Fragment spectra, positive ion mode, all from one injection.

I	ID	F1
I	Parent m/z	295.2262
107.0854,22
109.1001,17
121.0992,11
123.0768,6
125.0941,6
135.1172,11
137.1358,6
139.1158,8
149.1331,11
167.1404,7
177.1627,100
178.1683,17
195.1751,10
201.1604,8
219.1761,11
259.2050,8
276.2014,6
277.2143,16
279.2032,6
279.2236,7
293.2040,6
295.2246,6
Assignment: Ion formula probably C18H31O3+. This scan alone may not settle the call. RT = 4.6 min.
Annotated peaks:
- 107.0854: C8H11+
- 109.1001: C8H13+
- 135.1172: C10H15+
- 149.1331: C11H17+
- 177.1627: C13H21+
- 259.2050: C18H27O+ (loss of 2 H2O)
- 295.2246: C18H31O3+ precursor

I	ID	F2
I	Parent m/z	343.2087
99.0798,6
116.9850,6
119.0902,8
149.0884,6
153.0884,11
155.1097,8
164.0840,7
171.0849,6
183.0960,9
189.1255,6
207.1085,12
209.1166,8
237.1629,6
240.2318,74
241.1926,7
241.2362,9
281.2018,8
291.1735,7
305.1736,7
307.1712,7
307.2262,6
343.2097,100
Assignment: Ion formula probably C16H32NaO6+. This ion alone may not settle the call. RT = 4.6 min

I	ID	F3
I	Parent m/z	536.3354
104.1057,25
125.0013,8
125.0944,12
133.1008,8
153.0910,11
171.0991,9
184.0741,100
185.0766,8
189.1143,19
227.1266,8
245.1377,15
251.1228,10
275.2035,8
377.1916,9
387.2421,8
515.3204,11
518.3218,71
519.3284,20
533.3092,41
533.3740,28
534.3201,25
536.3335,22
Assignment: Ion formula probably C26H51NO8P+. RT = 4.6 min

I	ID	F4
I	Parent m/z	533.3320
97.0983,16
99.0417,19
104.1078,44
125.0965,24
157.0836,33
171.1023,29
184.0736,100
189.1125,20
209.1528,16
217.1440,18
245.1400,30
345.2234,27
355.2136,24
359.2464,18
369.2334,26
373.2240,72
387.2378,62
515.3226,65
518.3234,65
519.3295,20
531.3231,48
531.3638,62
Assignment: Unknown. RT = 4.7 min

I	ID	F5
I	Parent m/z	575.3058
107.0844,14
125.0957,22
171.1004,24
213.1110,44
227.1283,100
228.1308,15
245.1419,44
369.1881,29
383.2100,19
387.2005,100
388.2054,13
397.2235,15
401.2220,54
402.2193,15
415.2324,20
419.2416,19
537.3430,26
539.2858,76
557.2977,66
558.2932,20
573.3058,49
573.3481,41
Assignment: Ion formula probably C28H47O12+. This scan alone may not settle the call. RT = 4.7 min

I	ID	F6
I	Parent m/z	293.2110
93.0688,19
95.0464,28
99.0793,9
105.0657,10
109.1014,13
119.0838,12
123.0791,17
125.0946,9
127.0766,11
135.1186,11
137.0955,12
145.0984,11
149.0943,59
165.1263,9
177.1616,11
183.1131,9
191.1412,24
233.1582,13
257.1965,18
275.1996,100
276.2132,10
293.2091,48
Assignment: The ion is C18H29O3+. RT = 4.7 min

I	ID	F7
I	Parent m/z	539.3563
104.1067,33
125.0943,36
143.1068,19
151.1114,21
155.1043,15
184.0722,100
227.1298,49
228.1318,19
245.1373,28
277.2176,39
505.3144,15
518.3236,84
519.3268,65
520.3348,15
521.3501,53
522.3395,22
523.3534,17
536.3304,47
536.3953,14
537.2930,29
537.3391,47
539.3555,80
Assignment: Low-mass fragments fit 151.1114 C10H15O+, 143.1068 C8H15O2+, 104.1067 C5H14NO+. Often a marker: 104.1067 (choline); isomers are possible. RT = 4.7 min

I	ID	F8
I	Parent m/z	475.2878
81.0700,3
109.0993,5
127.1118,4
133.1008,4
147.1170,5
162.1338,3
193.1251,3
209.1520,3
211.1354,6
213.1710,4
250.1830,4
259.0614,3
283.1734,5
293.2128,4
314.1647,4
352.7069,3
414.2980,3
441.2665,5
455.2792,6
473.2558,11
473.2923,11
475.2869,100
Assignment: Low-mass fragments fit 147.1170 C11H15+, 133.1008 C10H13+, 127.1118 C8H15O+, 81.0700 C6H9+. RT = 4.7 min

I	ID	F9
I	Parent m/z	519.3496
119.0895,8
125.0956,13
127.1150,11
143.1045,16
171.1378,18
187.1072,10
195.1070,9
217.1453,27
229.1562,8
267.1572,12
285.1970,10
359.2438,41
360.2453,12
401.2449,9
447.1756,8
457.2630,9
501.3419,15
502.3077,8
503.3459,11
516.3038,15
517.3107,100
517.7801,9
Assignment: Low-mass fragments fit 171.1378 C10H19O2+, 125.0956 C8H13O+. RT = 4.7 min

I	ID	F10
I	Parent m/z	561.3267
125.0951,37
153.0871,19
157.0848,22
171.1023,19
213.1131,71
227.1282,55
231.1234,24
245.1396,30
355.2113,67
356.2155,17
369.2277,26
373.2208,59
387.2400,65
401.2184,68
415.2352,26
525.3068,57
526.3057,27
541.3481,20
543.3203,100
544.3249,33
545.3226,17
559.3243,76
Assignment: The ion is C28H49O11+. This scan alone may not settle the call. RT = 4.7 min

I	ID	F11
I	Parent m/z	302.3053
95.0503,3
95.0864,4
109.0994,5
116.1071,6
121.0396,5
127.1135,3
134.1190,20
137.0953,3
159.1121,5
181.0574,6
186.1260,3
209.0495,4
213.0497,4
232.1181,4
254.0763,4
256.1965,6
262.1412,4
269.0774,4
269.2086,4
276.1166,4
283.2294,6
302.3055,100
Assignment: Ion formula probably C18H40NO2+. RT = 4.7 min

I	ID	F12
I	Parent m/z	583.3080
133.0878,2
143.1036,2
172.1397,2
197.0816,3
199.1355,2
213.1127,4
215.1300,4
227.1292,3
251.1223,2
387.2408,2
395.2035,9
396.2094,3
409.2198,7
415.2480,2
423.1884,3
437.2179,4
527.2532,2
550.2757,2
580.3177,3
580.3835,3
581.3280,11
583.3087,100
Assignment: The ion is C28H48NaO11+. This ion alone may not settle the call. RT = 4.8 min

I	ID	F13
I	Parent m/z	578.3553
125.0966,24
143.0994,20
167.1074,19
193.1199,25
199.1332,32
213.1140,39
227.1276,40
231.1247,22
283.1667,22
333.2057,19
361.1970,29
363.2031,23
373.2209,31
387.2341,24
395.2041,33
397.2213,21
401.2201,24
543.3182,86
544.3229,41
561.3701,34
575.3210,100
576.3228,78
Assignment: Ion formula probably C28H52NO11+. This scan alone may not settle the call. RT = 4.8 min

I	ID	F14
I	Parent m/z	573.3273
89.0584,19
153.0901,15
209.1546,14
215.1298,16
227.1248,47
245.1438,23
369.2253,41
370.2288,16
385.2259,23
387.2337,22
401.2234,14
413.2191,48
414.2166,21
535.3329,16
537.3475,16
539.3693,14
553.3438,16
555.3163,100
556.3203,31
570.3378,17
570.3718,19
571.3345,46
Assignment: Mass differences fit H2O to 555.3163. RT = 4.8 min

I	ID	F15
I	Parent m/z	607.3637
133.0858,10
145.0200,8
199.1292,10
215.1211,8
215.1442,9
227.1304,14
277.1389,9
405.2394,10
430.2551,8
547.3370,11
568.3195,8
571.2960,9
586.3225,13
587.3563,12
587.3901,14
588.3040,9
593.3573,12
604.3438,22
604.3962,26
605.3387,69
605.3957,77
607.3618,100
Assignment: Ion formula probably C28H56NaO12+. This ion alone may not settle the call. Much of the strong signal is not assigned to this ion. RT = 4.8 min

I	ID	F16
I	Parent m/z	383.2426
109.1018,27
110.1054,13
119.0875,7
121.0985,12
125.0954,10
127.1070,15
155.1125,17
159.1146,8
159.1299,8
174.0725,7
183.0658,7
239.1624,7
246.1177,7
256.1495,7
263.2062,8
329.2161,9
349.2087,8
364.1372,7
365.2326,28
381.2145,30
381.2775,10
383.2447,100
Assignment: Low-mass fragments fit 125.0954 C8H13O+. RT = 4.8 min

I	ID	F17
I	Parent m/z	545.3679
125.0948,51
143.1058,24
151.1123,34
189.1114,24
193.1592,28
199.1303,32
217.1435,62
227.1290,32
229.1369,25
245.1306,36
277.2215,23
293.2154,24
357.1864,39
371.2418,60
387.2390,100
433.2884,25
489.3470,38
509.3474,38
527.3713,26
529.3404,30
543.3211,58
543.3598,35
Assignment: No confident match or formula. RT = 4.8 min

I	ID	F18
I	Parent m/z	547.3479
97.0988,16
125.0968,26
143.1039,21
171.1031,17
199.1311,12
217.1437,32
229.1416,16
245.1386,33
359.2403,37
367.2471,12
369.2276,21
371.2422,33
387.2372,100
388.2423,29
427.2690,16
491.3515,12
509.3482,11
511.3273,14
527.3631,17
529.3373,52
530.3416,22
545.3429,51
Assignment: Mass differences fit H2O to 529.3373. RT = 4.8 min

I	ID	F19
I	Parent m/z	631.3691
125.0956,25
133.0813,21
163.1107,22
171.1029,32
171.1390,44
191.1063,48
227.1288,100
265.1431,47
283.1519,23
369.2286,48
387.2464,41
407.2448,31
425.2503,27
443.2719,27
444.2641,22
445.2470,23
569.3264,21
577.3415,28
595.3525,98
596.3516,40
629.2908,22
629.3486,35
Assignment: Ion formula probably C32H55O12+. This scan alone may not settle the call. RT = 4.8 min

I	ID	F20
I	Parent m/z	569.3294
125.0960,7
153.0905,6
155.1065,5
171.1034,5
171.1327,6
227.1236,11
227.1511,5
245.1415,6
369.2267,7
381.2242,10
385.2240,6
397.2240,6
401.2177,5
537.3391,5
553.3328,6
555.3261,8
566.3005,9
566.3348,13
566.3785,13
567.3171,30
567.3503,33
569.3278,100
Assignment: Ion formula probably C30H49O10+. This scan alone may not settle the call. RT = 4.8 min

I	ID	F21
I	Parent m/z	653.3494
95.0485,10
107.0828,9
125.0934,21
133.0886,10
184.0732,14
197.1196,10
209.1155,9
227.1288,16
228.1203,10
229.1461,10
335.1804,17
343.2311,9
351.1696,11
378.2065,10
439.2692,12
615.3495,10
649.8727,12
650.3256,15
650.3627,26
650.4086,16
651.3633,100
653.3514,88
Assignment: Ion formula probably C32H54NaO12+. This ion alone may not settle the call. RT = 4.8 min

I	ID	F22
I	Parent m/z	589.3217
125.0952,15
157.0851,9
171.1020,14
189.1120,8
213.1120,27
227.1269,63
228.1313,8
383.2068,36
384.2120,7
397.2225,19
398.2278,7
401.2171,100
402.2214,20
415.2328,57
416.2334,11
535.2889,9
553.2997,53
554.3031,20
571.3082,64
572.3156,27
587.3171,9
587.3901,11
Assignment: Ion formula probably C29H49O12+. RT = 4.8 min.
Annotated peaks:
- 125.0952: C8H13O+
- 157.0851: C8H13O3+
- 171.1020: C9H15O3+
- 189.1120: C9H17O4+
- 213.1120: C11H17O4+
- 227.1269: C12H19O4+
- 383.2068: C20H31O7+
- 397.2225: C21H33O7+
- 401.2171: C20H33O8+
- 415.2328: C21H35O8+
- 535.2889: C29H43O9+ (loss of 3 H2O)
- 553.2997: C29H45O10+ (loss of 2 H2O)
- 571.3082: C29H47O11+ (loss of H2O)
- 572.3156: C29H48O11+•
